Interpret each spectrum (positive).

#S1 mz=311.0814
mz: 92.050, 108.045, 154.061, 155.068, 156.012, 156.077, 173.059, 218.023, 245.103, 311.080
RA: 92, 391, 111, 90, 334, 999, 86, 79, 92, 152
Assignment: Likely Sulfadimethoxine, COc1cc(NS(=O)(=O)c2ccc(N)cc2)nc(OC)n1 (C12H14N4O4S, [M+H]+). Confidence 0.79. RT = 233 s.
Fragment ions: 92.050: C6H6N+ (piece *c1ccc(N)cc1); 108.045: C6H6NO+; 154.061: C6H8N3O2+ (piece *Nc1cc(OC)nc(OC)n1); 156.012: C6H6NO2S+ (piece *S(=O)(=O)c1ccc(N)cc1); 156.077: C6H10N3O2+ (piece *Nc1cc(OC)nc(OC)n1); 218.023: C6H8N3O4S+ (piece *S(=O)(=O)Nc1cc(OC)nc(OC)n1); 245.103: C12H13N4O2+ (H2O2S lost); 311.080: precursor
Structure candidates for C12H14N4O4S [M+H]+, most likely first: Sulfadimethoxine, COc1cc(NS(=O)(=O)c2ccc(N)cc2)nc(OC)n1: 79%; sulphamoprine, COc1cc(OC)nc(NS(=O)(=O)c2ccc(N)cc2)n1: 9%; Sulfadoxine, COc1ncnc(NS(=O)(=O)c2ccc(N)cc2)c1OC: 5%; none of these: 7%

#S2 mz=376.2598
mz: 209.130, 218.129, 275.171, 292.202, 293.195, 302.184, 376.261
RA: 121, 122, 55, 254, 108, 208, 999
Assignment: Tentatively CC(C)(C)C(=O)Nc1cc(NC(=O)C(C)(C)C)cc(NC(=O)C(C)(C)C)c1 (C21H33N3O3, [M+H]+). Confidence 0.64. RT = 336 s.
Fragment ions: 218.129: C12H16N3O+; 302.184: C17H24N3O2+ (C4H10O lost); 376.261: precursor
Structure candidates for C21H33N3O3 [M+H]+, most likely first: CC(C)(C)C(=O)Nc1cc(NC(=O)C(C)(C)C)cc(NC(=O)C(C)(C)C)c1: 64%; N-[3,5-bis(2-methylbutanoylamino)phenyl]-2-methylbutanamide, CCC(C)C(=O)Nc1cc(NC(=O)C(C)CC)cc(NC(=O)C(C)CC)c1: 4%; none of these: 32%

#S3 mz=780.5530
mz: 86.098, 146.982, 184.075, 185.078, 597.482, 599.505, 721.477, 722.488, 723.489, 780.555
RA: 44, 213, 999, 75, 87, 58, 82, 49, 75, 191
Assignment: Ion formula probably C42H80NNaO8P+. Confidence 0.62. RT = 498 s.
Fragment ions: 146.982: C2H5NaO4P+; 184.075: C12H10NO+; 599.505: C39H67O4+; 721.477: C39H71NaO8P+ (C3H9N lost); 723.489: C39H73NaO8P+ (C3H7N lost); 780.555: precursor

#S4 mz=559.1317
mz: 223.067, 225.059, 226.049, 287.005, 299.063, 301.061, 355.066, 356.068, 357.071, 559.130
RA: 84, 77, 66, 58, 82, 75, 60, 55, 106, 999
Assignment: Likely siloxane background ion. This scan alone may not settle the call. Confidence 0.93. RT = 510 s

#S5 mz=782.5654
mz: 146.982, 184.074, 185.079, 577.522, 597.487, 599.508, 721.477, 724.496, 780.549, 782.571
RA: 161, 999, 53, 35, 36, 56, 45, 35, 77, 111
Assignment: Ion formula probably C44H81NO8P+. Class: Glycerophospholipids. Confidence 0.70. RT = 534 s

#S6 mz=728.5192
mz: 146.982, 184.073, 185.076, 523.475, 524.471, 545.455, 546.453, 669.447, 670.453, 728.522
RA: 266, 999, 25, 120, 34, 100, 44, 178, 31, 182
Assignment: Ion formula probably C38H76NNaO8P+. Confidence 0.75. RT = 560 s.
Fragment ions: 146.982: C2H5NaO4P+; 669.447: C35H67NaO8P+ (C3H9N lost); 728.522: precursor

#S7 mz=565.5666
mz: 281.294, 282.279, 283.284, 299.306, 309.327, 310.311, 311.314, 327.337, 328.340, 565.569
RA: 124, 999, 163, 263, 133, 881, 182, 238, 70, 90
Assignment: Likely N-[2-(hexadecanoylamino)ethyl]octadecanamide, CCCCCCCCCCCCCCCCCC(=O)NCCNC(=O)CCCCCCCCCCCCCCC or a close isomer (C36H72N2O2, [M+H]+). Confidence 0.73. RT = 576 s.
Fragment ions: 281.294: C18H37N2+; 282.279: C18H36NO+; 299.306: C18H39N2O+; 309.327: C20H41N2+; 310.311: C20H40NO+; 327.337: C20H43N2O+; 565.569: precursor
Structure candidates for C36H72N2O2 [M+H]+, most likely first: N-[2-(hexadecanoylamino)ethyl]octadecanamide, CCCCCCCCCCCCCCCCCC(=O)NCCNC(=O)CCCCCCCCCCCCCCC: 73%; none of these: 27%

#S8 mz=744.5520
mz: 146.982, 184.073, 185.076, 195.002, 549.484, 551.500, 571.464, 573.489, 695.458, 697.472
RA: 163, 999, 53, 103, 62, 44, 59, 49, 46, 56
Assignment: C41H79NO8P+; most likely C41H78NO8P as [M+H]+. No structure assigned. Confidence 0.83. RT = 578 s.
Fragment ions: 146.982: C4H4O4P+; 549.484: C35H65O4+; 551.500: C35H67O4+

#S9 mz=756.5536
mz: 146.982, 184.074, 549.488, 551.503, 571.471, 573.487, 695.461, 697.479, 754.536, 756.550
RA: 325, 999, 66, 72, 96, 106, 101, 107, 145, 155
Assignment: C42H79NO8P+; most likely C42H78NO8P as [M+H]+. No structure assigned. Confidence 0.87. RT = 589 s.
Fragment ions: 146.982: C4H4O4P+; 549.488: C35H65O4+; 551.503: C35H67O4+; 571.471: C37H63O4+; 573.487: C37H65O4+; 697.479: C39H70O8P+ (C3H9N lost); 756.550: precursor

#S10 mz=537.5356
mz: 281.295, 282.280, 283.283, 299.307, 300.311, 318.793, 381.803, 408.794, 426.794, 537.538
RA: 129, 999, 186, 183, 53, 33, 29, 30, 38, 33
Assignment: [M+H]+ of C34H68N2O2; a weak lead is N-[2-(hexadecanoylamino)ethyl]hexadecanamide, CCCCCCCCCCCCCCCC(=O)NCCNC(=O)CCCCCCCCCCCCCCC or something close to it. Class: Fatty Acyls. Confidence 0.67. RT = 683 s.
Fragment ions: 281.295: C18H37N2+; 282.280: C18H36NO+; 299.307: C18H39N2O+; 537.538: precursor
Structure candidates for C34H68N2O2 [M+H]+, most likely first: N-[2-(hexadecanoylamino)ethyl]hexadecanamide, CCCCCCCCCCCCCCCC(=O)NCCNC(=O)CCCCCCCCCCCCCCC: 67%; none of these: 33%

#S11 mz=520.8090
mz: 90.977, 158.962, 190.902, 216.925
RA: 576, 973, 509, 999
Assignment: Likely inorganic or metal-containing ion. This scan alone may not settle the call. Confidence 0.63. RT = 725 s

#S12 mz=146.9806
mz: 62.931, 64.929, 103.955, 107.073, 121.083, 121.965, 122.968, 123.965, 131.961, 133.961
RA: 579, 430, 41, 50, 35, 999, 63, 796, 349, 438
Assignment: Likely inorganic or metal-containing ion. Confidence 0.80. RT = 729 s

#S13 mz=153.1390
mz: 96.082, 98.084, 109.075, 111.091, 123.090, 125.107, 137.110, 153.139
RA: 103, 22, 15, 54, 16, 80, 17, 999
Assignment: The ion is C9H17N2+. Confidence 1.00. RT = 729 s.
Fragment ions: 109.075: C6H9N2+ (C3H8 lost); 111.091: C6H11N2+ (C3H6 lost); 123.090: C7H11N2+ (C2H6 lost); 125.107: C7H13N2+ (C2H4 lost); 153.139: precursor

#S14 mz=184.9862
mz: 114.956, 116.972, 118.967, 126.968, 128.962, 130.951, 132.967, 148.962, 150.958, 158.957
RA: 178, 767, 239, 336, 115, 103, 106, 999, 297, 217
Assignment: Likely inorganic or metal-containing ion. Confidence 0.80. RT = 734 s

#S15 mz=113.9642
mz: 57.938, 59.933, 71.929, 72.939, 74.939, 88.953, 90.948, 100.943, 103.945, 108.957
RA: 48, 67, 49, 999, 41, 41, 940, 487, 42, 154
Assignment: Likely inorganic or metal-containing ion. Confidence 0.80. RT = 737 s

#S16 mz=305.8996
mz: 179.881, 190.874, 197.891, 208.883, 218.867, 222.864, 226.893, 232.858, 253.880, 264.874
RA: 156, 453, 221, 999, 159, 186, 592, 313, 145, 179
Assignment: Likely inorganic or metal-containing ion. Confidence 0.80. RT = 739 s

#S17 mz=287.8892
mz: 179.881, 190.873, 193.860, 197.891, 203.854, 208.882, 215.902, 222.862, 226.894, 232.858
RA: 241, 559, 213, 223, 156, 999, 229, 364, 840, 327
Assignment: Likely inorganic or metal-containing ion. Confidence 0.80. RT = 739 s

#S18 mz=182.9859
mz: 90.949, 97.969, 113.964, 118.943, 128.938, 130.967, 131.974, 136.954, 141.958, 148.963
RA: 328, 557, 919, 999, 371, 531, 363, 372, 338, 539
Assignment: Likely inorganic or metal-containing ion. Confidence 0.80. RT = 744 s

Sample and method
Organism listed for the study: Mus
Instrument: maXis
Study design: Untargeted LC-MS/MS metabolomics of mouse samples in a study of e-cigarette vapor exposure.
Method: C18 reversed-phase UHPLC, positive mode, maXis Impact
Study: SEED - - E-cig
MassIVE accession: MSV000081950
